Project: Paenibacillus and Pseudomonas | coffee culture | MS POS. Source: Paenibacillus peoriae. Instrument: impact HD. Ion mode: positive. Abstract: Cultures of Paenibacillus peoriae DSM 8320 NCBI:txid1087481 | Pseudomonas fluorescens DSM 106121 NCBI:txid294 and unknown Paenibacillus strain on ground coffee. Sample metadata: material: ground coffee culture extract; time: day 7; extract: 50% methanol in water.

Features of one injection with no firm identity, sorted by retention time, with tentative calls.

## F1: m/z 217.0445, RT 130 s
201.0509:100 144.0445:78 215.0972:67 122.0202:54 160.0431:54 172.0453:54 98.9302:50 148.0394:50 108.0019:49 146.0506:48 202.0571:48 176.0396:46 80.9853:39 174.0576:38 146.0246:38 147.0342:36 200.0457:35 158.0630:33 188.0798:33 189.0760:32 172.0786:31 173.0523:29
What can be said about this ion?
Likely inorganic or metal-containing ion. A better scan would help confirm this.

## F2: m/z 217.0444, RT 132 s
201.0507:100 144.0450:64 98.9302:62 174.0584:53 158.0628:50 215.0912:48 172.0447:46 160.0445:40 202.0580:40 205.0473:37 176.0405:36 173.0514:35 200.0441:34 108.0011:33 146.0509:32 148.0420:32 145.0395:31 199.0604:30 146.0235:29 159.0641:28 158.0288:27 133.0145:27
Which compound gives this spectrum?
Likely inorganic or metal-containing ion. A better scan would help confirm this.

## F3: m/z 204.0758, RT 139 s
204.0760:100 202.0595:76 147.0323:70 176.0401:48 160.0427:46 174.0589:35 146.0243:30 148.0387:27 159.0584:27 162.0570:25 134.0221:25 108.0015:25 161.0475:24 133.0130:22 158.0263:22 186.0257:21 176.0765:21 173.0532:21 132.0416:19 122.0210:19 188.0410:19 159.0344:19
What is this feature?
Tentative composition C10H10N3O2+. This spectrum alone may not be enough to confirm it. Much of the strong signal is not assigned to this ion.

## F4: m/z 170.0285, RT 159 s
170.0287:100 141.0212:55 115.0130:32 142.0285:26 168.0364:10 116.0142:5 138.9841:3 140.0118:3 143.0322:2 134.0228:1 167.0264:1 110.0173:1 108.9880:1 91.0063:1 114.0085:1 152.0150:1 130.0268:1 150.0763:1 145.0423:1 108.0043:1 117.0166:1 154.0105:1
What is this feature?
Likely calcium adduct ion: CaC9H8N+.

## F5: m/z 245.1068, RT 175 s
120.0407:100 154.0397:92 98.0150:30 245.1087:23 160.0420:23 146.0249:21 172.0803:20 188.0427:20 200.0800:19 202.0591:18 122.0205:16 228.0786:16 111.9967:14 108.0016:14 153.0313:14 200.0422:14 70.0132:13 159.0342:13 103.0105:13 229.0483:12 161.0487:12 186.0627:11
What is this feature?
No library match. No confident formula. Losses from the precursor: NH3 to 228.0786.

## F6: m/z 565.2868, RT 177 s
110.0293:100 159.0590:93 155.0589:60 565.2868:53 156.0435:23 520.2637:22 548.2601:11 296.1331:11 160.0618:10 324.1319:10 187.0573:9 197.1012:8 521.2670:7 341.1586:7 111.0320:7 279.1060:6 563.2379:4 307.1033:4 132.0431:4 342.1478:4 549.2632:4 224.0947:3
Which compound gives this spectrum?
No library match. No confident formula. Losses from the precursor: NH3 to 548.2601, CH3NO to 520.2637.

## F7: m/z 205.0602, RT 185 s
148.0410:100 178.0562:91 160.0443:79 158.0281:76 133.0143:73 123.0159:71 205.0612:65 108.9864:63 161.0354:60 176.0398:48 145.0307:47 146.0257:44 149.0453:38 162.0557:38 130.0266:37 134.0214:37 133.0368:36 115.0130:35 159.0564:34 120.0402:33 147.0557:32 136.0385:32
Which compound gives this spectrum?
Tentative composition C10H9N2O3+. This spectrum alone may not be enough to confirm it. Much of the strong signal is not assigned to this ion.

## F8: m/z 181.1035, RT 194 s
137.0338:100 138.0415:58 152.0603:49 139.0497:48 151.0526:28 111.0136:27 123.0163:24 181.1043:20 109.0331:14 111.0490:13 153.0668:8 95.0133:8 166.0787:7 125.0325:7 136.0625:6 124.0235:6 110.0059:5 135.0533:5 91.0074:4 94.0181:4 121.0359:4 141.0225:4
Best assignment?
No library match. No confident formula.

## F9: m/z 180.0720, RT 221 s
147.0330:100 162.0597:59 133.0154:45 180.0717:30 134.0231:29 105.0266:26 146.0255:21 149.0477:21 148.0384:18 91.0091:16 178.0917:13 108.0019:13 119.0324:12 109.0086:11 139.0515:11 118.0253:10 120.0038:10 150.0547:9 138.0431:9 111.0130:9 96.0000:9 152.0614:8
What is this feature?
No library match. No confident formula. Losses from the precursor: H2O to 162.0597.

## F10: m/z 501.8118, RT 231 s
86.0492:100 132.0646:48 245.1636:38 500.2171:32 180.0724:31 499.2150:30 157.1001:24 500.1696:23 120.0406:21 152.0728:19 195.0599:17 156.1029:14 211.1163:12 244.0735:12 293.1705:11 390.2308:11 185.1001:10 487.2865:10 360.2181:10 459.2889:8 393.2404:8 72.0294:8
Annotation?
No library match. No confident formula. Fragments with one fitting formula: 156.1029 C8H14NO2+, 132.0646 C5H10NO3+.

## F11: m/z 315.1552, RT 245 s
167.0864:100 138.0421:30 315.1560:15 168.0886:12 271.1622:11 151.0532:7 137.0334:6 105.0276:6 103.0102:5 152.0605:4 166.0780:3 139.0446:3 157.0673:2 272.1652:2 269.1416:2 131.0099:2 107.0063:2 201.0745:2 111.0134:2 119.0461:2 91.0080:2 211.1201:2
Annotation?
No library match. Candidate ion formulas, none certain: C14H23N2O6+ 0.65. If right, neutral C14H22N2O6, [M+H]+. Under C14H23N2O6+: fragment formulas: 167.0864 C13H11+, 151.0532 C12H7+, 137.0334 C6H5N2O2+.

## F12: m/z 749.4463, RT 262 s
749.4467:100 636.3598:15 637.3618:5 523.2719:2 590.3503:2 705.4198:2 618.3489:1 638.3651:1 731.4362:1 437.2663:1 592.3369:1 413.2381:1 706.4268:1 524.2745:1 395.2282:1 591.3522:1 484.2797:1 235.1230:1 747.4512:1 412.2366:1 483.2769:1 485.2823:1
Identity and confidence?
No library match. No confident formula.

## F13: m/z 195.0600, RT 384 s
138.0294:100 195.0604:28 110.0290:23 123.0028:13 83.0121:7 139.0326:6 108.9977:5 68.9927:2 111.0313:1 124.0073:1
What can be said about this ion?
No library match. No confident formula.

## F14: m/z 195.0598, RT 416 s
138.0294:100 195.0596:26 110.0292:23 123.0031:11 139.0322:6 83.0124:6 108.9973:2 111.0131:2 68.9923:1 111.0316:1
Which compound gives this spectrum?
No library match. No confident formula.

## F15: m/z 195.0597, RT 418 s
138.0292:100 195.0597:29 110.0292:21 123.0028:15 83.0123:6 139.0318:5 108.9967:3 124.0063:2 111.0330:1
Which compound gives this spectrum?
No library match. No confident formula.

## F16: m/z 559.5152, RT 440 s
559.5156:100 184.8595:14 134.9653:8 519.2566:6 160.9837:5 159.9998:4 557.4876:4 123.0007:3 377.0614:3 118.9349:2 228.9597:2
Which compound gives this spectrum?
Likely inorganic or metal-containing ion. A better scan would help confirm this.

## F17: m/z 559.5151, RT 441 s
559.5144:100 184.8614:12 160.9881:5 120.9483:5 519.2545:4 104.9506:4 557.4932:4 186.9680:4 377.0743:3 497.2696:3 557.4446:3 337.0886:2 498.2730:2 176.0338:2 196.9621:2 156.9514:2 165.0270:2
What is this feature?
Likely inorganic or metal-containing ion. A better scan would help confirm this.

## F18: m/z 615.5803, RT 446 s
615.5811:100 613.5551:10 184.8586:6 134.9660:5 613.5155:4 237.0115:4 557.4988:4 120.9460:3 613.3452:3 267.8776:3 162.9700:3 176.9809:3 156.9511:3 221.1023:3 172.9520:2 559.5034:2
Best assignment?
Likely inorganic or metal-containing ion. A better scan would help confirm this.

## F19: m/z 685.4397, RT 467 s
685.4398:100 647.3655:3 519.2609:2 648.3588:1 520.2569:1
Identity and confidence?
Tentative composition C42H63NaO4P+. Another ion of the same compound would help confirm this.

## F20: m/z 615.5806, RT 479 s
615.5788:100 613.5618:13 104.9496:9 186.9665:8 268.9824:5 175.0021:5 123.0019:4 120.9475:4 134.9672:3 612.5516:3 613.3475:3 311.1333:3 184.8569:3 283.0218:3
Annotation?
Likely inorganic or metal-containing ion. A better scan would help confirm this.

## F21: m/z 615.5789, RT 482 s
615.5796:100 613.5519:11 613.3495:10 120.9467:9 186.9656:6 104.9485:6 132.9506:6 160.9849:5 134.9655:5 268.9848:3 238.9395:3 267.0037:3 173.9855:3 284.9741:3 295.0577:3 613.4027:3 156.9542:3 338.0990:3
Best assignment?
Likely inorganic or metal-containing ion. A better scan would help confirm this.

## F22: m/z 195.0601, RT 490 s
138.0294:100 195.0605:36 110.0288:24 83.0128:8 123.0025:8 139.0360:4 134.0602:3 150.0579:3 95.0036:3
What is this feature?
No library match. No confident formula.
